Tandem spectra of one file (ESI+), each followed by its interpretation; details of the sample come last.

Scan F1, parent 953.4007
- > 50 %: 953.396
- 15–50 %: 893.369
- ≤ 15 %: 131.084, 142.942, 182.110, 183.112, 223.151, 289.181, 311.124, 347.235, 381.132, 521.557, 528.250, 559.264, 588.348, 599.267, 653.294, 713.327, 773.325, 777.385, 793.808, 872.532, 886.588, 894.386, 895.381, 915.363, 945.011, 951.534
Best ion formula, uncertain: C44H66NaO21+. A better scan would help confirm this. Elutes at 313 s.

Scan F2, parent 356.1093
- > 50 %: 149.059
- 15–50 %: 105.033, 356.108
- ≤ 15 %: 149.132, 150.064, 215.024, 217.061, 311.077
Formula candidates: C14H18N3O8+ (68% of fragment height). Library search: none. Elutes at 319 s.

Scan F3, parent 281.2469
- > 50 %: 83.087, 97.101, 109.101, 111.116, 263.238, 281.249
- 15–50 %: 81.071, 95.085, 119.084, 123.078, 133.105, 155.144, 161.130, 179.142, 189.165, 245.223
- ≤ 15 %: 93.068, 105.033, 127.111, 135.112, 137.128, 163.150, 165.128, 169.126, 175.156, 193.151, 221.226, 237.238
The ion is C18H33O2+. Elutes at 321 s.

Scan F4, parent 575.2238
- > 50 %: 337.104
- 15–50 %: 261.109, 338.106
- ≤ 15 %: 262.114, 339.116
Best ion formula, uncertain: C31H36NaO9+. (p = 0.60). Elutes at 322 s.
Peaks:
m/z 337.104 C18H18NaO5+
m/z 261.109 C13H18NaO4+

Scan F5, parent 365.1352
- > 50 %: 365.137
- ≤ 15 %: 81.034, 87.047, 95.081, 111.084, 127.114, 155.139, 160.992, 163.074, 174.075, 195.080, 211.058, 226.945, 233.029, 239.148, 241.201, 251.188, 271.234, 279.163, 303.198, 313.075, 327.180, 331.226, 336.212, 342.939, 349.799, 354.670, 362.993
Best ion formula, uncertain: C20H22NaO5+. A better scan would help confirm this. Elutes at 323 s.

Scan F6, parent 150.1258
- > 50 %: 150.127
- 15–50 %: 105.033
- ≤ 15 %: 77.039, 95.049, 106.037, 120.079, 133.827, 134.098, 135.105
No formula scored well. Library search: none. Elutes at 324 s.

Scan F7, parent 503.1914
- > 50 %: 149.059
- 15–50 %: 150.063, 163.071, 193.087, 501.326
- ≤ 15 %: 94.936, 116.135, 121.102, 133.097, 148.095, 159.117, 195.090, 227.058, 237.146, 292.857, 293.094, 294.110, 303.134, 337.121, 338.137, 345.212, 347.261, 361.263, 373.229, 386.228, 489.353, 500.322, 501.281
Best ion formula, uncertain: C26H31O10+. A better scan would help confirm this. Elutes at 327 s.

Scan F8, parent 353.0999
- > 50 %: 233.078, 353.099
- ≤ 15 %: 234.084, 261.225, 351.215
C18H18NaO6+; most likely C18H18O6 as [M+Na]+. No structure assigned. A better scan would help confirm this. (p = 0.91). Elutes at 327 s.
Peaks:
m/z 353.099 C18H18NaO6+ (precursor)
m/z 233.078 C11H14NaO4+
Structure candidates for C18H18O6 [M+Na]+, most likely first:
4-(2-hydroxybenzoyl)oxybutyl 2-hydroxybenzoate, O=C(OCCCCOC(=O)c1ccccc1O)c1ccccc1O (in silico), p=14%
3-(2-hydroxybenzoyl)oxybutyl 2-hydroxybenzoate, CC(CCOC(=O)c1ccccc1O)OC(=O)c1ccccc1O, p=5%
none of these, p=81%

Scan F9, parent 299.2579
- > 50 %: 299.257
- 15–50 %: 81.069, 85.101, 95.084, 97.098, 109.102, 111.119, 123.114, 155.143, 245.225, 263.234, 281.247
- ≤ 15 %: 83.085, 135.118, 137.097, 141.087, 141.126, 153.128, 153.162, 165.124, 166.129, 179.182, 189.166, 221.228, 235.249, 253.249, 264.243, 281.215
The ion is C18H35O3+. Elutes at 327 s.

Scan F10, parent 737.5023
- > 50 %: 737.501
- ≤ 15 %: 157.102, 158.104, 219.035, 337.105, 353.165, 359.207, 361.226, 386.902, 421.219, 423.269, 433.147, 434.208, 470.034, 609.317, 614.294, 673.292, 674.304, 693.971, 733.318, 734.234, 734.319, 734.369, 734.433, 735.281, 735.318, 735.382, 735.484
The ion is C36H74NaO13+. Another ion of the same compound would help confirm this. Elutes at 328 s.

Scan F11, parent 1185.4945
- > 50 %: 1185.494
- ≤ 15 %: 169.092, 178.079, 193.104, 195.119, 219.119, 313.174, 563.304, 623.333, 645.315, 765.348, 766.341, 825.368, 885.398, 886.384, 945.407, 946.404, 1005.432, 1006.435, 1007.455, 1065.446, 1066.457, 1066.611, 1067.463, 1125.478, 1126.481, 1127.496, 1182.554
Mass differences fit C6H12O6 to 1005.432. No formula scored well. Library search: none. Elutes at 328 s.

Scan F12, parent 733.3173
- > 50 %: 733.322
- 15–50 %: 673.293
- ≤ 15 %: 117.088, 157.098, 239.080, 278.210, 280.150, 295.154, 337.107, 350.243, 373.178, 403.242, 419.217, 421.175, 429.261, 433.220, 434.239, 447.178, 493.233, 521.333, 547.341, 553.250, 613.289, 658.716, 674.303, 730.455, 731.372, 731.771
Mass differences fit C2H4O2 to 673.293. No formula scored well. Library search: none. Elutes at 329 s.

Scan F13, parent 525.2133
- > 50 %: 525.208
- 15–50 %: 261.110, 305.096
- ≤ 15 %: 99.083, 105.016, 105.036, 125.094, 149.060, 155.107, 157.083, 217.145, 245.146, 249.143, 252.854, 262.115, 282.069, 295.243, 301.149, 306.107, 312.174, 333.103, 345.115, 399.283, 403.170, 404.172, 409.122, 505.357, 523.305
Low-mass fragments fit 155.107 C9H15O2+. No formula scored well. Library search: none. Elutes at 331 s.

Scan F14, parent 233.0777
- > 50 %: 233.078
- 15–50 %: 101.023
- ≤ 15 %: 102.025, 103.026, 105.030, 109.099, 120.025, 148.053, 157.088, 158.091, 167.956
Best ion formula, uncertain: C11H14NaO4+. A better scan would help confirm this. (p = 0.75). Elutes at 331 s.
Peaks:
m/z 233.078 C11H14NaO4+ (precursor)
m/z 105.030 C5H6NaO+
m/z 101.023 C4H5O3+

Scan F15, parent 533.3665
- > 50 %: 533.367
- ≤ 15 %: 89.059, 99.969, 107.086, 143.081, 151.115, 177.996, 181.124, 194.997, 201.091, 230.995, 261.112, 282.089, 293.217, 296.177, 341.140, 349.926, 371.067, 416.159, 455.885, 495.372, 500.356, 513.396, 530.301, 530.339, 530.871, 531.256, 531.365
Low-mass fragments fit 143.081 C6H11N2O2+, 107.086 C8H11+, 89.059 C4H9O2+. No formula scored well. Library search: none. Elutes at 336 s.

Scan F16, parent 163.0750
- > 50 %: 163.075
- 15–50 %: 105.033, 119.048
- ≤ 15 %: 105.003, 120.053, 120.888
C10H11O2+; most likely C10H10O2 as [M+H]+. No structure assigned. Elutes at 336 s.

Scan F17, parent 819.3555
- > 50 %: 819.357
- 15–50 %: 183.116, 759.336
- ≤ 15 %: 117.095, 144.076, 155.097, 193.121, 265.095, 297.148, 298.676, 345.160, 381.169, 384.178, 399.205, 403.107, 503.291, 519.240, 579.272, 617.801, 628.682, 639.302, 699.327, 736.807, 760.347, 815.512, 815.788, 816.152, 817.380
Mass differences fit C2H4O2 to 759.336. Low-mass fragments fit 144.076 C5H10N3O2+. No formula scored well. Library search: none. Elutes at 338 s.

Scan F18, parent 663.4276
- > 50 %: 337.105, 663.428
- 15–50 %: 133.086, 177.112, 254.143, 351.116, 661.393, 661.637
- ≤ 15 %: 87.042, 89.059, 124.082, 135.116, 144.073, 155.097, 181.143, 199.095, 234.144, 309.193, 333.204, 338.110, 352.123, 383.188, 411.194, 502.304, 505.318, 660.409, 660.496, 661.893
Low-mass fragments fit 135.116 C10H15+, 89.059 C4H9O2+. Possible markers: 89.059 (polyethylene glycol unit). No formula scored well. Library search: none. Elutes at 338 s.

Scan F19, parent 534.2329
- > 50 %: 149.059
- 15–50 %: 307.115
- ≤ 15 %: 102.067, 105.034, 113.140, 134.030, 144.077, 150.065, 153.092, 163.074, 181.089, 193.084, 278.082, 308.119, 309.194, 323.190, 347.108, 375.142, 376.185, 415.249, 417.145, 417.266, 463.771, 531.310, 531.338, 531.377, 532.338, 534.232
C27H36NO10+; most likely C27H32O10 as [M+NH4]+. No structure assigned. Class: Benzene and substituted derivatives. A better scan would help confirm this. (p = 0.89). Elutes at 340 s.
Peaks:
m/z 534.232 C27H36NO10+ (precursor)
m/z 415.249 C25H35O5+
m/z 278.082 C17H12NO3+
m/z 163.074 C10H11O2+
m/z 149.059 C9H9O2+
m/z 105.034 C7H5O+
Structure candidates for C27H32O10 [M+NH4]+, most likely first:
O=C(CCCC(=O)OCCOCCOC(=O)c1ccccc1)OCCOCCOC(=O)c1ccccc1 (in silico), p=16%
none of these, p=84%

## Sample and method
Source: Homo sapiens
Mass spectrometer: maXis
Preparation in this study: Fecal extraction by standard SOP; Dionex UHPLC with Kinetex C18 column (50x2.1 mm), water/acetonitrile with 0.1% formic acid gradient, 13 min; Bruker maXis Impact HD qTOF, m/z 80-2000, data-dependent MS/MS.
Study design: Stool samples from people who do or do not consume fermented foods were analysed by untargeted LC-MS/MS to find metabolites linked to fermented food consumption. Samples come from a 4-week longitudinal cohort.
Run details: material: feces
Data set: Danone fermentation study
Tags: fecal, fermentation, fermented foods
